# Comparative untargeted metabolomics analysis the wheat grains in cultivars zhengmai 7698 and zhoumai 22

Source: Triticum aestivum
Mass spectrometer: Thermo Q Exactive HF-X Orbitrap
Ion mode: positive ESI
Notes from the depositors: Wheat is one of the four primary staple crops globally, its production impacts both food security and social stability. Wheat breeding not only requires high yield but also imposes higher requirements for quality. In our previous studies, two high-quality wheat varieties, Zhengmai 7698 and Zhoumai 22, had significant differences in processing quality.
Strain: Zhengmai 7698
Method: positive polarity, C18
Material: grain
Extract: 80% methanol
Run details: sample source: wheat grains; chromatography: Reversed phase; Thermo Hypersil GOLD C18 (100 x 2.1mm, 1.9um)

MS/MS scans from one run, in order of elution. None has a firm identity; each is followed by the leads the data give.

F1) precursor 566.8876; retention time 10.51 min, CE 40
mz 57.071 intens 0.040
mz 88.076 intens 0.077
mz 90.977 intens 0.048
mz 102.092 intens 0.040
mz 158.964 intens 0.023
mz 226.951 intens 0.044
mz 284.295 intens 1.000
Likely inorganic or metal-containing ion. This scan alone may not settle the call. Estimated probability 0.78. The spectrum may be mixed.

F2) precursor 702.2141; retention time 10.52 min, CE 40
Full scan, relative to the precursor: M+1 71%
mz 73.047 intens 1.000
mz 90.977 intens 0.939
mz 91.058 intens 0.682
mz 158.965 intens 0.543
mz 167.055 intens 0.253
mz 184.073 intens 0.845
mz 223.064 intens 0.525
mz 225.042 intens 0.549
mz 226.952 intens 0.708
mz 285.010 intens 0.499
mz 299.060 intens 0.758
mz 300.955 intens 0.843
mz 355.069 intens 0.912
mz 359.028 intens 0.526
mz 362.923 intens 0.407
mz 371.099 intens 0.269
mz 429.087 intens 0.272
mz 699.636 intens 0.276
Likely siloxane background ion. Estimated probability 0.95.

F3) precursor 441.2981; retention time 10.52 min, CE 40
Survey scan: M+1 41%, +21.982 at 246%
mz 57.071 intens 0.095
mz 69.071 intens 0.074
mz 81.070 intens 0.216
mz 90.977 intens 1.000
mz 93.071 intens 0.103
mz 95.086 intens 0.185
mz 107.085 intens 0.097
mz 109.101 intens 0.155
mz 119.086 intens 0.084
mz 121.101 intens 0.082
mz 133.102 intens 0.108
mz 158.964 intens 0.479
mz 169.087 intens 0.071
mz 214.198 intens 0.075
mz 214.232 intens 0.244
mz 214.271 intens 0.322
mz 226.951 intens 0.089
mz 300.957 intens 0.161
By mass alone: 133.102 C10H13+, 121.101 C9H13+, 119.086 C9H11+, 109.101 C8H13+, 107.085 C8H11+, 95.086 C7H11+, 93.071 C7H9+, 81.070 C6H9+, 69.071 C5H9+, 57.071 C4H9+. Formula: undetermined. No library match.

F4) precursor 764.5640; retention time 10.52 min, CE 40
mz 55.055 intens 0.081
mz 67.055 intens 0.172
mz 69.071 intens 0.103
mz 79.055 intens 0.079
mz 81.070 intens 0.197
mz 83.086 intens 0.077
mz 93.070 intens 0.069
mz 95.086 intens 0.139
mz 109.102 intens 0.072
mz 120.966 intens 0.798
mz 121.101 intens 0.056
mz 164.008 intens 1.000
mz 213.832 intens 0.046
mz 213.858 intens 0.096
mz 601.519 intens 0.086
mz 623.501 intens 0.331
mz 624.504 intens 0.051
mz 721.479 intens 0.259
By mass alone: 121.101 C9H13+, 109.102 C8H13+, 95.086 C7H11+, 93.070 C7H9+, 83.086 C6H11+, 81.070 C6H9+, 79.055 C6H7+, 69.071 C5H9+, 67.055 C5H7+, 55.055 C4H7+. Formula: undetermined. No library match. The spectrum may be mixed.

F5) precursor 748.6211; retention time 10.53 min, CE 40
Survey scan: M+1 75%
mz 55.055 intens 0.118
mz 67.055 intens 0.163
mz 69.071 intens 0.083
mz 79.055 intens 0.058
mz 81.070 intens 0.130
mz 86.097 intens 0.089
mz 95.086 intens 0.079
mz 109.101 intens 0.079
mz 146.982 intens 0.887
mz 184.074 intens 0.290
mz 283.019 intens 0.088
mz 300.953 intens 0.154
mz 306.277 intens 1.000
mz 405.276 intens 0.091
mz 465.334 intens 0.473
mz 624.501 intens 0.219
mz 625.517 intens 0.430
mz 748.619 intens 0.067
By mass alone: 109.101 C8H13+, 95.086 C7H11+, 86.097 C5H12N+, 81.070 C6H9+, 79.055 C6H7+, 69.071 C5H9+, 67.055 C5H7+, 55.055 C4H7+. Formula: undetermined. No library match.

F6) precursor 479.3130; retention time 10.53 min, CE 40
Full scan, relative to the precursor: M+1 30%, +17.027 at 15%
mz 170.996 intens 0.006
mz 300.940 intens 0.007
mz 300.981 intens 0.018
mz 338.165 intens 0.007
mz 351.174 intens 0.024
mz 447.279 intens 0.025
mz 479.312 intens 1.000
Tentative composition C24H48O7P+. This ion alone may not settle the call.

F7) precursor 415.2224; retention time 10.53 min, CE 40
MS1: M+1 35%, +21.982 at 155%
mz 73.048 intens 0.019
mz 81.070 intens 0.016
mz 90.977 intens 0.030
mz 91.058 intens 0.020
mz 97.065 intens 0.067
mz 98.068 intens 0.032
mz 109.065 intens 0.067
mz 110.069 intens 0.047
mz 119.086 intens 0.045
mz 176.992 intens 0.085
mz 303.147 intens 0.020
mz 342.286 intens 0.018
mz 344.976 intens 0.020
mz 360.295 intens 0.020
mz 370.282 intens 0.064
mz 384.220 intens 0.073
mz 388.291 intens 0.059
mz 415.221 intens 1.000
Tentative composition C19H37NaO6P+. This scan alone may not settle the call.

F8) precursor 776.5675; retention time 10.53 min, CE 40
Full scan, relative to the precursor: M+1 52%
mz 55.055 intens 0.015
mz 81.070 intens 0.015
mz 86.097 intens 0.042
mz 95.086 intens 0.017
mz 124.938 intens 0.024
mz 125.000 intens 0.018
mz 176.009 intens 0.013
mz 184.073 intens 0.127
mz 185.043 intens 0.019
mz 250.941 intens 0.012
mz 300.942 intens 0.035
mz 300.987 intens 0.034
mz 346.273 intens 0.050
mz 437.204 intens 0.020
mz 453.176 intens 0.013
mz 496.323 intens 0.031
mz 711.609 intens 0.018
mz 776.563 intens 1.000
By mass alone: 95.086 C7H11+, 86.097 C5H12N+, 81.070 C6H9+, 55.055 C4H7+. Formula: undetermined. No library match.

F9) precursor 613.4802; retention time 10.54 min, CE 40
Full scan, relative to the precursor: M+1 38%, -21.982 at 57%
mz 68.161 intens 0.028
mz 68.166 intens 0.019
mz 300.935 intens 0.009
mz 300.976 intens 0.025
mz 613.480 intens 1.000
Tentative composition C37H66NaO5+. This ion alone may not settle the call.

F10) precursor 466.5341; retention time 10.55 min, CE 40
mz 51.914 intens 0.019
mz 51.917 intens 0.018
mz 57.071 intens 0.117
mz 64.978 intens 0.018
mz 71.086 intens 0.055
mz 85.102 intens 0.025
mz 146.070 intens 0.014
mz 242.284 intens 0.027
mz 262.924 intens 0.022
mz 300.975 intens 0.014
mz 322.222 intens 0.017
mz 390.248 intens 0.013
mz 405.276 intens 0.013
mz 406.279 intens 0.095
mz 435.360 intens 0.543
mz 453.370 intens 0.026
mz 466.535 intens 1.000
By mass alone: 71.086 C5H11+, 57.071 C4H9+. Formula: undetermined. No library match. The spectrum may be mixed.

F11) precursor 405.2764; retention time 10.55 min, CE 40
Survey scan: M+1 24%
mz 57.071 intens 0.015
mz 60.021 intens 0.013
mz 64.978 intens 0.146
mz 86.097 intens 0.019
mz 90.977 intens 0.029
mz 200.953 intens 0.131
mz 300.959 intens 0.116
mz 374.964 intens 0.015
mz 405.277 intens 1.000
By mass alone: 86.097 C5H12N+, 57.071 C4H9+. Formula: undetermined. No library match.

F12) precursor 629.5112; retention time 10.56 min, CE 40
mz 55.055 intens 0.217 "C4H7+"
mz 57.034 intens 0.134 "C3H5O+"
mz 67.055 intens 0.376 "C5H7+"
mz 69.070 intens 0.278 "C5H9+"
mz 69.938 intens 0.516
mz 69.943 intens 0.582
mz 69.947 intens 0.239
mz 81.070 intens 0.404 "C6H9+"
mz 83.086 intens 0.160 "C6H11+"
mz 90.977 intens 0.160
mz 95.086 intens 0.348 "C7H11+"
mz 107.085 intens 0.135 "C8H11+"
mz 109.101 intens 0.153 "C8H13+"
mz 293.209 intens 1.000 "C16H30NaO3+"
mz 300.961 intens 0.642
mz 317.210 intens 0.180 "C18H30NaO3+"
mz 373.236 intens 0.180 "C21H34NaO4+"
mz 527.203 intens 0.141
Tentative composition C38H70NaO5+. The spectrum may be mixed.

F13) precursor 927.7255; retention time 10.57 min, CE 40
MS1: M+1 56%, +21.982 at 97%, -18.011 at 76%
mz 67.055 intens 0.041 "C5H7+"
mz 69.071 intens 0.024 "C5H9+"
mz 71.086 intens 0.012 "C5H11+"
mz 79.055 intens 0.024 "C6H7+"
mz 81.070 intens 0.053 "C6H9+"
mz 93.070 intens 0.021 "C7H9+"
mz 95.086 intens 0.047 "C7H11+"
mz 103.076 intens 0.030 "C5H11O2+"
mz 107.086 intens 0.015 "C8H11+"
mz 109.101 intens 0.018 "C8H13+"
mz 171.217 intens 0.013
mz 300.938 intens 0.037
mz 300.992 intens 0.019
mz 353.231 intens 0.051 "C18H34NaO5+"
mz 647.487 intens 0.020
mz 671.489 intens 0.030 "C39H68NaO7+"
mz 927.726 intens 1.000 "C55H100NaO9+ (precursor)"
Ion C55H100NaO9+, likely [M+Na]+ of C55H100O9; structure open. Estimated probability 0.85.

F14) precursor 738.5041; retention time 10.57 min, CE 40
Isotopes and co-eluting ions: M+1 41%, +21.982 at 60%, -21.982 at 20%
mz 57.071 intens 0.051 "C4H9+"
mz 71.086 intens 0.034
mz 85.101 intens 0.022
mz 120.966 intens 0.108
mz 176.993 intens 0.021
mz 195.003 intens 0.090 "C3H9NaO6P+"
mz 215.244 intens 0.040
mz 215.271 intens 0.036
mz 306.280 intens 0.024
mz 313.274 intens 0.187 "C19H37O3+"
mz 353.266 intens 0.021
mz 415.221 intens 0.038
mz 426.237 intens 0.031
mz 433.233 intens 1.000 "C19H39NaO7P+"
mz 434.237 intens 0.046
mz 457.232 intens 0.040 "C21H39NaO7P+"
mz 738.503 intens 0.154 "C39H74NNaO8P+ (precursor)"
[M+Na]+ of C39H74NO8P; probably LNAPE 16:0/N-18:2, CCCCCC=CCC=CCCCCCCCC(=O)NCCOP(=O)(O)OCC(O)COC(=O)CCCCCCCCCCCCCCC or a near isomer. Estimated probability 0.76.
Candidates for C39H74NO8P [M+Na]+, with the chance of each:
- 0.76 LNAPE 16:0/N-18:2, CCCCCC=CCC=CCCCCCCCC(=O)NCCOP(=O)(O)OCC(O)COC(=O)CCCCCCCCCCCCCCC
- 0.24 other

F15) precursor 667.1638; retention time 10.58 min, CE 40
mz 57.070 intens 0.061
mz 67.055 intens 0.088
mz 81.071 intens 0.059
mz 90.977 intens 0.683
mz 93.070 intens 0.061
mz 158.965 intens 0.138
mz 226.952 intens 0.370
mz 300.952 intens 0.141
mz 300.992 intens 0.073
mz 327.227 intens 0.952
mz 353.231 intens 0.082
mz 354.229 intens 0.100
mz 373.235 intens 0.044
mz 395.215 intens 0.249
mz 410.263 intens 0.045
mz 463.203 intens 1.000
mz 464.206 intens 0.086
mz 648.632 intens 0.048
By mass alone: 93.070 C7H9+, 81.071 C6H9+, 67.055 C5H7+, 57.070 C4H9+. Formula: undetermined. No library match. The spectrum may be mixed.
